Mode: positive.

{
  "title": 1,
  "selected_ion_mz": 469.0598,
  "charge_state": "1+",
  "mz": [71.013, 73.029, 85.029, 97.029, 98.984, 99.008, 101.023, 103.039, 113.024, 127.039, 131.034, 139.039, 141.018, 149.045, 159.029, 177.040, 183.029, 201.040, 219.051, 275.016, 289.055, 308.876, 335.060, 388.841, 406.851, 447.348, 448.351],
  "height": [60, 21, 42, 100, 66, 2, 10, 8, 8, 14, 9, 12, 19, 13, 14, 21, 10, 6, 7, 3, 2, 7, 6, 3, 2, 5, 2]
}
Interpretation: Low-mass fragments fit 159.029 C6H7O5+, 141.018 C6H5O4+, 139.039 C7H7O3+, 127.039 C6H7O3+, 113.024 C5H5O3+, 103.039 C4H7O3+, 101.023 C4H5O3+, 97.029 C5H5O2+, 85.029 C4H5O2+, 73.029 C3H5O2+, 71.013 C3H3O2+. It comes off at 4.1 min.

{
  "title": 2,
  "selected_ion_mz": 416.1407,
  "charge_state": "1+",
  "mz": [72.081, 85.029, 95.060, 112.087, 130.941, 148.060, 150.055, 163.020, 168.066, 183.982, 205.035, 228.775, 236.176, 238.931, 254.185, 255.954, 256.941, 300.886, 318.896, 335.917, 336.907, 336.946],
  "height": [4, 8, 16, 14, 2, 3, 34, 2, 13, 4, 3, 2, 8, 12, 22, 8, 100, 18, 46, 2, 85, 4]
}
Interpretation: Low-mass fragments fit 168.066 C8H10NO3+, 112.087 C5H10N3+, 95.060 C5H7N2+, 85.029 C4H5O2+. It comes off at 4.1 min.

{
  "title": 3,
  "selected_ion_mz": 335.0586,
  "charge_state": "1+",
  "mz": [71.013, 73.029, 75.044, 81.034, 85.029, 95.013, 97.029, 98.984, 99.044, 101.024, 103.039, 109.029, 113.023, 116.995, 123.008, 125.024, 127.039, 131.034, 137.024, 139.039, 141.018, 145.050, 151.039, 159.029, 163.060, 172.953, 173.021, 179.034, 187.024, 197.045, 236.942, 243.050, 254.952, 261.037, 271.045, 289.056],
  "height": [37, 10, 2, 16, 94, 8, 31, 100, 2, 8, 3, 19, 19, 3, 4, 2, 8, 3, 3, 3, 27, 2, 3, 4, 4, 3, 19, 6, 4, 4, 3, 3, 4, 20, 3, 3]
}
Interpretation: Candidate ion formulas, none certain: C10H16NaO11+ 0.67. Top candidate: [M+Na]+ of C10H16O11. Under C10H16NaO11+: assigned ions: 197.045 C9H9O5+, 187.024 C7H7O6+, 179.034 C9H7O4+, 163.060 C6H11O5+, 159.029 C6H7O5+, 141.018 C6H5O4+, 127.039 C6H7O3+, 113.023 C5H5O3+, 109.029 C6H5O2+, 101.024 C4H5O3+, 97.029 C5H5O2+, 95.013 C5H3O2+, 85.029 C4H5O2+, 81.034 C5H5O+, 73.029 C3H5O2+, 71.013 C3H3O2+. It comes off at 4.1 min.

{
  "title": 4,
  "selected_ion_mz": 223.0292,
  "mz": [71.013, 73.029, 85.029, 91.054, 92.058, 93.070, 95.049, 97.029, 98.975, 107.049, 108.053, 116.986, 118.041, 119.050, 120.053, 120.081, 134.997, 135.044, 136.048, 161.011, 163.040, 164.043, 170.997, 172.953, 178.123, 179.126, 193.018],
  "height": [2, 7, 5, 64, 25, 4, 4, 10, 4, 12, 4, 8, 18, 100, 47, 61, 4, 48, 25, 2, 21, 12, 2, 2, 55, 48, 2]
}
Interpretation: Low-mass fragments fit 97.029 C5H5O2+, 85.029 C4H5O2+, 73.029 C3H5O2+. It comes off at 4.2 min.

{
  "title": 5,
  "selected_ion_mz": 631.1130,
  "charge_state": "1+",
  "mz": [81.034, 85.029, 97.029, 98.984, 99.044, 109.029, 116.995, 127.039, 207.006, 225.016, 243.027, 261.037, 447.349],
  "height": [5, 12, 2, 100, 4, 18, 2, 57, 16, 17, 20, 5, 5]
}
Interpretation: Low-mass fragments fit 127.039 C6H7O3+, 109.029 C6H5O2+, 85.029 C4H5O2+, 81.034 C5H5O+. Candidate ion formulas, none certain: C23H28NaO19+ 0.09. It comes off at 4.3 min.

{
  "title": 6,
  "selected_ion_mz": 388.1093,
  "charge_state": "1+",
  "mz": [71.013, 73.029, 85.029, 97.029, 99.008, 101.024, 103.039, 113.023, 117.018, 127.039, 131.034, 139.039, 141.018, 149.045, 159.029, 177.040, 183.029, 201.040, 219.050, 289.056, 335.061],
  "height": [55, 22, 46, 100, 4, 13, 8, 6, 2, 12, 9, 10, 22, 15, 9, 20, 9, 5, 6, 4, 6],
  "label": ["C3H3O2+", "C3H5O2+", "C4H5O2+", "C5H5O2+", "", "C4H5O3+", "C4H7O3+", "C5H5O3+", "", "C6H7O3+", "C5H7O4+", "C7H7O3+", "C6H5O4+", "C5H9O5+", "C6H7O5+", "C6H9O6+", "C8H7O5+", "C8H9O6+ (loss of C4H13NO7)", "C8H11O7+ (loss of C4H11NO6)", "C11H13O9+ (loss of CH9NO4)", "C12H15O11+ (loss of 2 H2O + NH3)"]
}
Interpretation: Tentatively Digalacturonate, O=C(O)C1OC(OC2C(C(=O)O)OC(O)C(O)C2O)C(O)C(O)C1O or a related isomer (C12H18O13, [M+NH4]+). Confidence 0.59. It comes off at 4.3 min.
Possible structures for C12H18O13 [M+NH4]+ (probability): O=CC(O)C(O)C(O)C(O)C(=O)OC(C=O)C(O)C(O)C(O)C(=O)O 0.23 | Digalacturonate, O=C(O)C1OC(OC2C(C(=O)O)OC(O)C(O)C2O)C(O)C(O)C1O 0.17 | something else 0.60

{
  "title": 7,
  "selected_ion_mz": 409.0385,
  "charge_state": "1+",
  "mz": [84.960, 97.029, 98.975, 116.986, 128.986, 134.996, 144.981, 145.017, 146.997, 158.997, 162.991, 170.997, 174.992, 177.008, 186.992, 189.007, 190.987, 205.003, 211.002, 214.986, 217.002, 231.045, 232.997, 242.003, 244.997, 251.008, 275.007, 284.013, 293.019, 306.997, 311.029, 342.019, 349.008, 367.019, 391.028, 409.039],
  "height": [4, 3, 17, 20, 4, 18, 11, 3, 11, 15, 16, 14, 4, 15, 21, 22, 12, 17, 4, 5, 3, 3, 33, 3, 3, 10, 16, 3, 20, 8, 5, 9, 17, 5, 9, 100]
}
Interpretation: Losses from the precursor: H2O to 391.028. Low-mass fragments fit 97.029 C5H5O2+. It comes off at 4.3 min.

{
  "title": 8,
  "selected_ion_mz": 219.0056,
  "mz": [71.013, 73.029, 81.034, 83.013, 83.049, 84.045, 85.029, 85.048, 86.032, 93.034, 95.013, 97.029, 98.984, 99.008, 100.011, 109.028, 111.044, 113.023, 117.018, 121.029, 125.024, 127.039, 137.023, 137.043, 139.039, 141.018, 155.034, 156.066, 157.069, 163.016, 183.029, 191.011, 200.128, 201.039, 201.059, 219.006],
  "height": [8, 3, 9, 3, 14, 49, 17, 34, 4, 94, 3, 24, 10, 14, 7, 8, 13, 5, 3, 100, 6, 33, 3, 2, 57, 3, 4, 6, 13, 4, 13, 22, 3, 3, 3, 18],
  "label": ["C3H3O2+ (loss of C4H5O4P)", "", "C5H5O+ (loss of C2H3O5P)", "", "C5H7O+ (loss of C2HO5P)", "", "C4H5O2+ (loss of C3H3O4P)", "", "", "C6H5O+ (loss of CH3O5P)", "", "C5H5O2+ (loss of C2H3O4P)", "H4O4P+ (loss of C7H4O2)", "C4H3O3+ (loss of C3H5O3P)", "", "C6H5O2+ (loss of CH3O4P)", "C6H7O2+ (loss of CHO4P)", "C5H5O3+ (loss of C2H3O3P)", "", "C7H5O2+ (loss of H3PO4)", "C6H5O3+ (loss of CH3O3P)", "C6H7O3+ (loss of CHO3P)", "", "", "C7H7O3+ (loss of HPO3)", "", "", "", "", "C5H8O4P+ (loss of C2O2)", "", "C6H8O5P+ (loss of CO)", "", "", "", "precursor"]
}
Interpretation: Ion formula probably C7H8O6P+. Confidence 0.83. It comes off at 4.4 min.

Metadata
Sample origin: Solanum lycopersicum
Mass spectrometer: Q Exactive
Sample: extract: methanol-water (1:1); method: Scherzo column, positive ESI, Q Exactive; material: Placenta
Dataset: Tomato Endophyte Positive Mode
